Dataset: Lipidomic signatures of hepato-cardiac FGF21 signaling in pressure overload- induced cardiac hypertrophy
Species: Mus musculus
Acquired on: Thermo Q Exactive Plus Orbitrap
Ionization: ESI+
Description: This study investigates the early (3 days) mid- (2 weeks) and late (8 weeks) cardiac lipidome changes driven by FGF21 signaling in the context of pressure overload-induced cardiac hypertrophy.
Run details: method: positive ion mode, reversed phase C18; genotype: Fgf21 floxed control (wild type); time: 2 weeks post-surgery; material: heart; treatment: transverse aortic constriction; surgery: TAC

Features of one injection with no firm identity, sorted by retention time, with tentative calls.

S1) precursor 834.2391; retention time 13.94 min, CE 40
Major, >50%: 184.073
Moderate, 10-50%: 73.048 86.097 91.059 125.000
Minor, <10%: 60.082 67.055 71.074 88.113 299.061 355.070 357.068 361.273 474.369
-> By mass alone: 86.097 C5H12N+, 60.082 C3H10N+. The spectrum may be mixed.

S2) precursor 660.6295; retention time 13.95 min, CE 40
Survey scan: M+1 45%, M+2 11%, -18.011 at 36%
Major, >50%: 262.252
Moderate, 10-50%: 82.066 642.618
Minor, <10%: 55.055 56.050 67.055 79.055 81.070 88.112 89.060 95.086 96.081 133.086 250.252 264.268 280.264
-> Best ion formula, uncertain: C43H82NO3+.

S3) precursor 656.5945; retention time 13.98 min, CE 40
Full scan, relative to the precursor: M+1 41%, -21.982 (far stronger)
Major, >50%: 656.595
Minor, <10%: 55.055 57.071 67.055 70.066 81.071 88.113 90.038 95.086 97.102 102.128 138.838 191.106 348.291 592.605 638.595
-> Likely the lipid Cer 41:2;O2 (C41H79NO3, [M+Na]+). Another ion of the same compound would help confirm this.

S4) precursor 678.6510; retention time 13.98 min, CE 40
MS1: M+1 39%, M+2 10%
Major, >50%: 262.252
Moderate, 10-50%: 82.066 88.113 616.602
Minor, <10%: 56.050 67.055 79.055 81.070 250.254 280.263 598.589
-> By mass alone: 88.113 C5H14N+, 82.066 C5H8N+, 81.070 C6H9+.

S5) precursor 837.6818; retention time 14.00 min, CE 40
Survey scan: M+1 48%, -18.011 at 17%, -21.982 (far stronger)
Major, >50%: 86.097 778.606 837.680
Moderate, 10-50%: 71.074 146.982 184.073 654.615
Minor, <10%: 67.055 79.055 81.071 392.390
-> Ion C47H95N2NaO6P+, likely [M+Na]+ of C47H95N2O6P; structure open. Likely class: Sphingolipids.

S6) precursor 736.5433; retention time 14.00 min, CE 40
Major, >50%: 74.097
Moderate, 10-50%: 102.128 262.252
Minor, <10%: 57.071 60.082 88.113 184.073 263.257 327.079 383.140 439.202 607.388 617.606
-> By mass alone: 102.128 C6H16N+, 88.113 C5H14N+, 74.097 C4H12N+. The spectrum may be mixed.

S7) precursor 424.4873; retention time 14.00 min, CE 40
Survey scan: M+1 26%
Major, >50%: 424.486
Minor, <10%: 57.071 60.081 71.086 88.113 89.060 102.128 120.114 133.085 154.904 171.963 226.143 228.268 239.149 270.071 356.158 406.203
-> Composition C29H62N+; not identified further. Likely class: Organonitrogen compounds. A better scan would help confirm this.
Ranked candidates: N-methyl-N-tetradecyltetradecan-1-amine, CCCCCCCCCCCCCCN(C)CCCCCCCCCCCCCC as [M+H]+ (0.09); butyl-didodecyl-methylazanium, CCCCCCCCCCCC[N+](C)(CCCC)CCCCCCCCCCCC as [M]+ (0.06); CCCCCCCCCCCCCC[N+](C)(CCCC)CCCCCCCCCC as [M]+ (in silico) (0.04); dimethyl-tetradecyl-tridecylazanium, CCCCCCCCCCCCCC[N+](C)(C)CCCCCCCCCCCCC as [M]+ (0.04); none of these (0.77)

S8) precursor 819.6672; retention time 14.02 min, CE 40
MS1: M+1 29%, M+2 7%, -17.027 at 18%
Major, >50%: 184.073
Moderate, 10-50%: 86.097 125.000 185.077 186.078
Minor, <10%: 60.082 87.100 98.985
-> By mass alone: 86.097 C5H12N+, 60.082 C3H10N+.

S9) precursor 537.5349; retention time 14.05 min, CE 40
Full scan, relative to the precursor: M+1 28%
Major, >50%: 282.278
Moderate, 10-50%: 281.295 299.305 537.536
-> [M+H]+ of C34H68N2O2; a weak lead is N-[2-(hexadecanoylamino)ethyl]hexadecanamide, CCCCCCCCCCCCCCCC(=O)NCCNC(=O)CCCCCCCCCCCCCCC or something close to it. Likely class: Fatty Acyls.
Ranked candidates for C34H68N2O2 [M+H]+: N-[2-(hexadecanoylamino)ethyl]hexadecanamide, CCCCCCCCCCCCCCCC(=O)NCCNC(=O)CCCCCCCCCCCCCCC (0.42); 2-hexyl-N-[2-(2-hexyldecanoylamino)ethyl]decanamide, CCCCCCCCC(CCCCCC)C(=O)NCCNC(=O)C(CCCCCC)CCCCCCCC (0.04); none of these (0.54)

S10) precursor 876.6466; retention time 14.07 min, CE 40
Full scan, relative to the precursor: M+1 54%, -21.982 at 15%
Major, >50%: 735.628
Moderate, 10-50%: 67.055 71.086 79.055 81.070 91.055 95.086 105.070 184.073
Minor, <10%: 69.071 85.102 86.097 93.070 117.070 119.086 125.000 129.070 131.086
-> Mass differences fit C2H8NO4P to 735.628. Composition C51H91NO8P+; not identified further. Likely class: Glycerophospholipids.

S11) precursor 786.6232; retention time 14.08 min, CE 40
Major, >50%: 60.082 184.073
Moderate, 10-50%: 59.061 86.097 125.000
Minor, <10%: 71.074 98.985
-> By mass alone: 86.097 C5H12N+, 60.082 C3H10N+, 59.061 C2H7N2+. The spectrum may be mixed.

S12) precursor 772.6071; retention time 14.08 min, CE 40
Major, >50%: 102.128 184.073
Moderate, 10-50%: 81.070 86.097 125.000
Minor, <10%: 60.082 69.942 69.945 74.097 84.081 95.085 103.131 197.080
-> By mass alone: 102.128 C6H16N+, 86.097 C5H12N+, 81.070 C6H9+. The spectrum may be mixed.

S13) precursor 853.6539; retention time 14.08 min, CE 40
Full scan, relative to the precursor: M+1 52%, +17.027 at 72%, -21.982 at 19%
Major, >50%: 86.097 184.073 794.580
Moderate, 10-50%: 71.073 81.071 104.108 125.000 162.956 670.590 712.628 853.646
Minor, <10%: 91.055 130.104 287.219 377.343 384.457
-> Mass differences fit C3H9N to 794.580. Best ion formula, uncertain: C49H91NO8P+. Likely class: Glycerophospholipids. What was isolated is the M+1 isotope of that ion.

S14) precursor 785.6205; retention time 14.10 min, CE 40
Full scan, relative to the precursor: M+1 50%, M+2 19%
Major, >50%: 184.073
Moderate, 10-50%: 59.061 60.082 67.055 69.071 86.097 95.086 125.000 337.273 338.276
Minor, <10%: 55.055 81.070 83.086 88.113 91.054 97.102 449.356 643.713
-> A weak lead: PE O-40:3, C45H86NO7P, [M+H]+. What was isolated is the M+1 isotope of that ion.

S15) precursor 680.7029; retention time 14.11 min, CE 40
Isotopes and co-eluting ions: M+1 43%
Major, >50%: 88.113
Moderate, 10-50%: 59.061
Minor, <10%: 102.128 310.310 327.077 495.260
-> By mass alone: 88.113 C5H14N+, 59.061 C2H7N2+. Formula candidates: C48H90N+ (score 0.32, explains 38%).

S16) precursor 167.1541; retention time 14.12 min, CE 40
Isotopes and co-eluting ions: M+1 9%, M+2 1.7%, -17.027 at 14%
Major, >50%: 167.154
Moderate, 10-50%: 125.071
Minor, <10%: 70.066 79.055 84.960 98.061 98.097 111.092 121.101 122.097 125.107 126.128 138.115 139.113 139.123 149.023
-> Mass differences fit C2H4 to 139.123, C3H6 to 125.107. Best ion formula, uncertain: C10H19N2+.

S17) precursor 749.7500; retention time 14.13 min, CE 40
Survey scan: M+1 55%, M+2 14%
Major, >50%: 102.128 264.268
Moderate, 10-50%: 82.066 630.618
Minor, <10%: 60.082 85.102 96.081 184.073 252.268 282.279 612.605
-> A weak lead: Cer 48:2;O2, C48H93NO3, [M+NH4]+.

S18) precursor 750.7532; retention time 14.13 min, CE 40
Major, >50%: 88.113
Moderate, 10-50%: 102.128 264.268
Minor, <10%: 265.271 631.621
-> By mass alone: 102.128 C6H16N+, 88.113 C5H14N+. The spectrum may be mixed.

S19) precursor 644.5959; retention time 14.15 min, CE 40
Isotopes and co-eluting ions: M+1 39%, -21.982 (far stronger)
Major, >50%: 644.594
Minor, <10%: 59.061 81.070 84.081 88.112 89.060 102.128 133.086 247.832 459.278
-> Likely the lipid Cer 40:1;O2 (C40H79NO3, [M+Na]+).

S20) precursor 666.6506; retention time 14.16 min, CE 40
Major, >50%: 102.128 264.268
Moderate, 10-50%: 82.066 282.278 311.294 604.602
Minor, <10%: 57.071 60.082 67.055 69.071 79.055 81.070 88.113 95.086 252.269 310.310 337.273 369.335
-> By mass alone: 102.128 C6H16N+, 82.066 C5H8N+, 81.070 C6H9+. The spectrum may be mixed.

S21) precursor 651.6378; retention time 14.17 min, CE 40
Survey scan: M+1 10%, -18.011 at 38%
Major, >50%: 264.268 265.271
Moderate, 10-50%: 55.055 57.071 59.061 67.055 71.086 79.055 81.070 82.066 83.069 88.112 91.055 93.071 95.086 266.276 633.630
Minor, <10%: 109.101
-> Mass differences fit H2O to 633.630. Ion C41H83N2O3+, likely [M+H]+ of C41H82N2O3; structure open. A better scan would help confirm this.
Ranked candidates for C41H82N2O3 [M+H]+: CCCCCCCCCCCCCC=CC(O)C(CO)NC(=O)CCCCCCCCCCCCCCCCCCCCCCN (in silico) (0.10); none of these (0.90)

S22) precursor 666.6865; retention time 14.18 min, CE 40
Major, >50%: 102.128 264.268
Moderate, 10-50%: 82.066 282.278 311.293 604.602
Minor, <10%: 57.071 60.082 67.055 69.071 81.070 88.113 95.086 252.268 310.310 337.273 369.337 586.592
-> By mass alone: 102.128 C6H16N+, 82.066 C5H8N+, 81.070 C6H9+. The spectrum may be mixed.

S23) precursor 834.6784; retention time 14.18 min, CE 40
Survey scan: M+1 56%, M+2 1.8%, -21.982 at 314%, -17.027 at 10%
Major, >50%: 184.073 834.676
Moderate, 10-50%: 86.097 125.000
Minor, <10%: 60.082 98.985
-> By mass alone: 86.097 C5H12N+, 60.082 C3H10N+.

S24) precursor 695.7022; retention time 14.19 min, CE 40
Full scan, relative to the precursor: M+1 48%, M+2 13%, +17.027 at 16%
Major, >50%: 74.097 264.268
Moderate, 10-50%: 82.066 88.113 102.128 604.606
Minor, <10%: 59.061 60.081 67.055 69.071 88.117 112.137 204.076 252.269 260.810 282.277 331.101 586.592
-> By mass alone: 102.128 C6H16N+, 88.113 C5H14N+, 74.097 C4H12N+. Formula candidates: C44H91N2O3+ (score 0.53, explains 73%). Top candidate: [M+H]+ of C44H90N2O3.

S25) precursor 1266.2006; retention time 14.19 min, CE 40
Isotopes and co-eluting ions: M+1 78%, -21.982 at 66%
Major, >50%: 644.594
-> Composition C80H158N2NaO6+; not identified further. Another ion of the same compound would help confirm this. Much of the strong signal is not assigned to this ion.
